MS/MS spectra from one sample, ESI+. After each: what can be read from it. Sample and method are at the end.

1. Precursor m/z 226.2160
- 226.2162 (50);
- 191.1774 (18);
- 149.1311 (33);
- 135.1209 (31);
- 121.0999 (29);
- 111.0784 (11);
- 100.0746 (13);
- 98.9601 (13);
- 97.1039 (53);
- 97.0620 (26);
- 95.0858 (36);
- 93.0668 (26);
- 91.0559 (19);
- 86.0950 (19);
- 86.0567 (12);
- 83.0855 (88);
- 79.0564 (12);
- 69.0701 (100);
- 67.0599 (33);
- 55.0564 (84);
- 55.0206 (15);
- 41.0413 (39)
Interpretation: The ion is C14H28NO+. A better scan would help confirm this. RT 7.5 min.

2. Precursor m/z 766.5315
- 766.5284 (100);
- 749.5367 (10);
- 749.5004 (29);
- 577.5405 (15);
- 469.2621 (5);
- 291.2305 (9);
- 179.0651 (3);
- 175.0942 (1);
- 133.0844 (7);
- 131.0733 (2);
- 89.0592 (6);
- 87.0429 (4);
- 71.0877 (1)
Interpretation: The ion is C39H76NO13+. Class: Phenol ethers. A better scan would help confirm this. Confidence 0.97. RT 7.5 min.

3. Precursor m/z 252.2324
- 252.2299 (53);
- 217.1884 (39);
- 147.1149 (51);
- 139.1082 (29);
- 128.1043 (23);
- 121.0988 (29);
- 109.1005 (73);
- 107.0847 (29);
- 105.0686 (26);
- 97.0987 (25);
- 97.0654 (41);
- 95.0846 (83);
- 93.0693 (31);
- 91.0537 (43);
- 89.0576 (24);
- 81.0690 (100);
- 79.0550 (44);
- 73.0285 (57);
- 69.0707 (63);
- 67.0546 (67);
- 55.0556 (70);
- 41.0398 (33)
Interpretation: Small ions: 109.1005 C8H13+, 69.0707 C5H9+, 67.0546 C5H7+. RT 7.6 min.

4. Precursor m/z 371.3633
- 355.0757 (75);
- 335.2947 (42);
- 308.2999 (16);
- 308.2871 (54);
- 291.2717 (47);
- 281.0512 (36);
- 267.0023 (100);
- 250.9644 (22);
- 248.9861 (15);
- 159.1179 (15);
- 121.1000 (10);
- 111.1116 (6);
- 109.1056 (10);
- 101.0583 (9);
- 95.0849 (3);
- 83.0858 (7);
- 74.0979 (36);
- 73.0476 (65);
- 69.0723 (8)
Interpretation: Likely siloxane background ion. Confidence 0.95. RT 7.4 min.

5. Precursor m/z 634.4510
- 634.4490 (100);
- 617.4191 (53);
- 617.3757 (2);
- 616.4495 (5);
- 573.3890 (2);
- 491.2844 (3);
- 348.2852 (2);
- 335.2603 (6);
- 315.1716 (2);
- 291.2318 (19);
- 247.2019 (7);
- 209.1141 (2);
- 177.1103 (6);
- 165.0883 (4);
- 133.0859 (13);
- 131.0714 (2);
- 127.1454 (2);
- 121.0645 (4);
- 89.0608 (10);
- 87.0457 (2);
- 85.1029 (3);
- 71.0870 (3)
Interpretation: The ion is C33H64NO10+. A better scan would help confirm this. RT 7.6 min.

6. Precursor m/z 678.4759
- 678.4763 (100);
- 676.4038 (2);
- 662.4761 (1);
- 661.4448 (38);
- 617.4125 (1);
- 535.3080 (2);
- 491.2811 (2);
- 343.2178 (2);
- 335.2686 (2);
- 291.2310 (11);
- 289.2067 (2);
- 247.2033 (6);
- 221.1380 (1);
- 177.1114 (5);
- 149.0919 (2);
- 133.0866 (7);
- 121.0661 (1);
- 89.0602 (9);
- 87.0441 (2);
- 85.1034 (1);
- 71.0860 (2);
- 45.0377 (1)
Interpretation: Tentative composition C35H68NO11+. A better scan would help confirm this. RT 7.6 min.

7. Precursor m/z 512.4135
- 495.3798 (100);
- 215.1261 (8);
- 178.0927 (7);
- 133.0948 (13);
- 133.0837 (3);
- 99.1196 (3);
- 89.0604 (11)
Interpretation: The ion is C26H58NO8+. A better scan would help confirm this. RT 7.6 min.

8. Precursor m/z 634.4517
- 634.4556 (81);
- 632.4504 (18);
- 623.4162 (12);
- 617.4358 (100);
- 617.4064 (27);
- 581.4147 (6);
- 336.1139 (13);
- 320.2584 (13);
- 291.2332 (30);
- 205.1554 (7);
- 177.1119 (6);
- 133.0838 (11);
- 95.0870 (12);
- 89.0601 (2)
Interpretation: The ion is C33H64NO10+. A better scan would help confirm this. RT 7.5 min.

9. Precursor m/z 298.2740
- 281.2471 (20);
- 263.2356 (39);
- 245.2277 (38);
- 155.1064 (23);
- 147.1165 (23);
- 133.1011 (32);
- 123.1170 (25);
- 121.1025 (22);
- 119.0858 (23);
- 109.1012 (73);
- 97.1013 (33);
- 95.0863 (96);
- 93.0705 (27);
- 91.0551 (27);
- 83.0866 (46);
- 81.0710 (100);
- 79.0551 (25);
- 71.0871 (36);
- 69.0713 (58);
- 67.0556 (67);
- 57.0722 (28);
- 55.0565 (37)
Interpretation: Losses from the precursor: NH3 to 281.2471, H2O + NH3 to 263.2356. The ion is C18H36NO2+. Confidence 1.00. RT 7.5 min.

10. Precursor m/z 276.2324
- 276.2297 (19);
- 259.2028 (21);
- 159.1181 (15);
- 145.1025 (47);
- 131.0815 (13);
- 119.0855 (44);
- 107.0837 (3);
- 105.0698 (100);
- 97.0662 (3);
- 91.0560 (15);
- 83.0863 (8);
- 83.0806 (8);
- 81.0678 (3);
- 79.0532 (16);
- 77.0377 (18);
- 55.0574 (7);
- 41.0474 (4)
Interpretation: The ion is C18H30NO+. A better scan would help confirm this. Confidence 0.94. RT 7.5 min.

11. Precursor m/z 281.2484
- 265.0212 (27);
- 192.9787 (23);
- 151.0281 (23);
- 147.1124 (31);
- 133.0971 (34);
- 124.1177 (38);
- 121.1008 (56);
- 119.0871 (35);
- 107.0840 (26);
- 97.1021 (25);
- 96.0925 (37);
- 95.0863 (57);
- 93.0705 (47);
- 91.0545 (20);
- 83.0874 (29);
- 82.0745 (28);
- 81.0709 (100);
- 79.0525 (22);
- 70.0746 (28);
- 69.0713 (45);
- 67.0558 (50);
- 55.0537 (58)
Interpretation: The ion is C18H33O2+. A better scan would help confirm this. Some main peaks are unassigned, so the spectrum may be mixed. RT 7.4 min.

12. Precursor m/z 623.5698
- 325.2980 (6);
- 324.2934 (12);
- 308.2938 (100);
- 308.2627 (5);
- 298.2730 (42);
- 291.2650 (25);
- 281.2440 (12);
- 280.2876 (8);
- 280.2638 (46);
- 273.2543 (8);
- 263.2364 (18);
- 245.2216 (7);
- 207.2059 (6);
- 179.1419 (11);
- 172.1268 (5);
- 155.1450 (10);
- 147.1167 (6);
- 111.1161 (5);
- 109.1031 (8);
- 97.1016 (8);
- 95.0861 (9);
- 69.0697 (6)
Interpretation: Small ions: 147.1167 C11H15+, 97.1016 C7H13+, 95.0861 C7H11+. Tentative formulas, best first: C38H75N2O4+ 0.24. RT 7.5 min.

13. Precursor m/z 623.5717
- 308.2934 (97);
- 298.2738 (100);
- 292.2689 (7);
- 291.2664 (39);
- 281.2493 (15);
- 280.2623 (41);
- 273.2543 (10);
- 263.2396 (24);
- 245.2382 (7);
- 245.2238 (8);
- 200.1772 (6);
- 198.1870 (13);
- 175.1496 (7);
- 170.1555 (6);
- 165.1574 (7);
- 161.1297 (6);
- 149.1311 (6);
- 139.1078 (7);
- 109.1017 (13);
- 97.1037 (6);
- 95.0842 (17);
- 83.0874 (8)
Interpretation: Tentative formulas, best first: C38H75N2O4+ 0.57. Under C38H75N2O4+: main product ions: 308.2934 C20H38NO+, 298.2738 C18H36NO2+, 291.2664 C20H35O+, 280.2623 C18H34NO+, 273.2543 C15H33N2O2+, 109.1017 C8H13+. RT 7.4 min.

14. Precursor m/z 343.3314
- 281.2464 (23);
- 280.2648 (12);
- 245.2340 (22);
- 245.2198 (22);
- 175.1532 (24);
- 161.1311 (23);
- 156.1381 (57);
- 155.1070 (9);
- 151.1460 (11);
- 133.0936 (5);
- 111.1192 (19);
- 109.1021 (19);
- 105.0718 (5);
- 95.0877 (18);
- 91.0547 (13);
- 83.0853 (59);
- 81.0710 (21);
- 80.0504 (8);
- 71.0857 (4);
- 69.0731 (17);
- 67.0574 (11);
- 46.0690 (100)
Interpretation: Small ions: 109.1021 C8H13+, 91.0547 C7H7+, 83.0853 C6H11+. RT 7.5 min.

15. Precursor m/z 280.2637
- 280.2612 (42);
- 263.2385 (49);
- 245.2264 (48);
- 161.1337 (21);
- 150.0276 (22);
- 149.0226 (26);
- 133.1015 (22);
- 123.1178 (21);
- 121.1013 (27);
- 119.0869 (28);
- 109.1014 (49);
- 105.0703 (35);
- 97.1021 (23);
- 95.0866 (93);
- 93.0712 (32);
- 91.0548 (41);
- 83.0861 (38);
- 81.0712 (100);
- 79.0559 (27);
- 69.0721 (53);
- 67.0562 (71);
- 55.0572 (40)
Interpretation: Losses from the precursor: H2O + NH3 to 245.2264. The ion is C18H34NO+. Another ion of the same compound would help confirm this. RT 7.6 min.

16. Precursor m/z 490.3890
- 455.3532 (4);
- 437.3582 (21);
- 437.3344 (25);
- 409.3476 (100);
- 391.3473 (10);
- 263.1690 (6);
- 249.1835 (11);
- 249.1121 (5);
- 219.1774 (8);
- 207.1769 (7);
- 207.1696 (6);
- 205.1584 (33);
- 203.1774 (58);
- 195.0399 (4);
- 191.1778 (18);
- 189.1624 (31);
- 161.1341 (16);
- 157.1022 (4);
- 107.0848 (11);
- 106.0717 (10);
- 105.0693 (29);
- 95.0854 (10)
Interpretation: Likely formula C30H48O4 ([M+NH4]+, ion C30H52NO4+). Class: Prenol lipids. A better scan would help confirm this. Confidence 0.92. RT 7.5 min.
Chance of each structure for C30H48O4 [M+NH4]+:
- Maslinic acid, CC1(C)CCC2(C(=O)O)CCC3(C)C(=CCC4C5(C)CC(O)C(O)C(C)(C)C5CCC43C)C2C1: 0.18
- Corosolic acid, CC1CCC2(C(=O)O)CCC3(C)C(=CCC4C5(C)CC(O)C(O)C(C)(C)C5CCC43C)C2C1C: 0.11
- Hederagenin, CC1(C)CCC2(C(=O)O)CCC3(C)C(=CCC4C5(C)CCC(O)C(C)(CO)C5CCC43C)C2C1: 0.04
- not listed: 0.67

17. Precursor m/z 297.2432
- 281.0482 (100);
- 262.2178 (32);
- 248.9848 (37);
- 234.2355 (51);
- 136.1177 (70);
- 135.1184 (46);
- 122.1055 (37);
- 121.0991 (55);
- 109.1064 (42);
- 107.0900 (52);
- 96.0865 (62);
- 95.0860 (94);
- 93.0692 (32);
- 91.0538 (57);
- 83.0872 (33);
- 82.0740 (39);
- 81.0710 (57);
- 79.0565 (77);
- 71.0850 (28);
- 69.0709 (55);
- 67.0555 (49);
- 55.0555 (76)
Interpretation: The ion is C18H33O3+. Some main peaks are unassigned, so the spectrum may be mixed. RT 7.5 min.

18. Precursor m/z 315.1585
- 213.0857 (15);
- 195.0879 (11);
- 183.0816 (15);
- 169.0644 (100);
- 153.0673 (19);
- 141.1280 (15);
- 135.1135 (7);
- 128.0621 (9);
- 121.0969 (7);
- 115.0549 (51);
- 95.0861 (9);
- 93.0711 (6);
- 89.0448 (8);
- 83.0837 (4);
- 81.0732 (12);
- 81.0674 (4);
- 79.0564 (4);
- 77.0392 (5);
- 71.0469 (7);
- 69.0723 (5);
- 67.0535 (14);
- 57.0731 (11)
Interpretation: Fragments: 169.0644 C12H9O+, 141.1280 C9H17O+, 115.0549 C9H7+, 67.0535 C5H7+. Likely formula C19H22O4 ([M+H]+, ion C19H23O4+). Confidence 0.78. RT 7.4 min.
Chance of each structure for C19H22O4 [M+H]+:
- CC#CC#CC=C1C=CC2(CCC(OC(=O)CC(C)C)CO2)O1: 0.35
- COC(=O)C(O)CCCCCCC#CC=CC#Cc1ccco1: 0.05
- 2-[2-[2-(3-methylbutoxy)phenyl]phenoxy]acetic acid, CC(C)CCOc1ccccc1-c1ccccc1OCC(=O)O: 0.03
- not listed: 0.57

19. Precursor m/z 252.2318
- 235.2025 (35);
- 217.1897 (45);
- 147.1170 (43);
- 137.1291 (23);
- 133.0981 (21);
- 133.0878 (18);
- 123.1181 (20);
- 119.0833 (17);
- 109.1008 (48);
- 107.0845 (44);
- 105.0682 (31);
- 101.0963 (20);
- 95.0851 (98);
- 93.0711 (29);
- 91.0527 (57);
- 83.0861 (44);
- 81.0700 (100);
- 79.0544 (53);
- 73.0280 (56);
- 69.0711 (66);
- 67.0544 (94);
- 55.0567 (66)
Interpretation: Tentative composition C16H30NO+. A better scan would help confirm this. RT 7.6 min.

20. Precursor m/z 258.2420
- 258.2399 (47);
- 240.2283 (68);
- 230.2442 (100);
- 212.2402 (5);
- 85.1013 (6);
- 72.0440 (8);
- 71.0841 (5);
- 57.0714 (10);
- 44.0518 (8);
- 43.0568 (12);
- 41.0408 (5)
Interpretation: The ion is C15H32NO2+. A better scan would help confirm this. RT 7.5 min.

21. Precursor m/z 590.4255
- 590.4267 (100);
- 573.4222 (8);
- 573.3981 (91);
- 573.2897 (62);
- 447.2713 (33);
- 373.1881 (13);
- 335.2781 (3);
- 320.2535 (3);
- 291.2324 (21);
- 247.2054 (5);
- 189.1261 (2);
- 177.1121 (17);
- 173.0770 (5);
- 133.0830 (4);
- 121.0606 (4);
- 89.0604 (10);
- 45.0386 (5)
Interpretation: Losses from the precursor: NH3 to 573.3981. Likely formula C31H56O9 ([M+NH4]+, ion C31H60NO9+). A better scan would help confirm this. Confidence 0.73. RT 7.6 min.
Chance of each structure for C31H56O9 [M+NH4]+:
- CCCCCCC(C)(C)c1ccc(OCCOCCOCCOCCOCCOCCOCCOCCO)cc1: 0.13
- CCCCCCCCCc1ccc(OCCOCCOCCOCCOCCOCCOCCOCCO)cc1: 0.13
- not listed: 0.74

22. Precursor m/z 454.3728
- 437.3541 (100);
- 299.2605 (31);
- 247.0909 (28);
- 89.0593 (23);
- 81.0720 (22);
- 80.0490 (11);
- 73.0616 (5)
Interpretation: The ion is C23H52NO7+. A better scan would help confirm this. RT 7.6 min.

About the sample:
Source given for the study: unidentified soil organisms
Mass spectrometer: TripleTOF 5600
Method: positive mode, TripleTOF 5600
Material: soil
Title: Nitrogen deposition soil samples
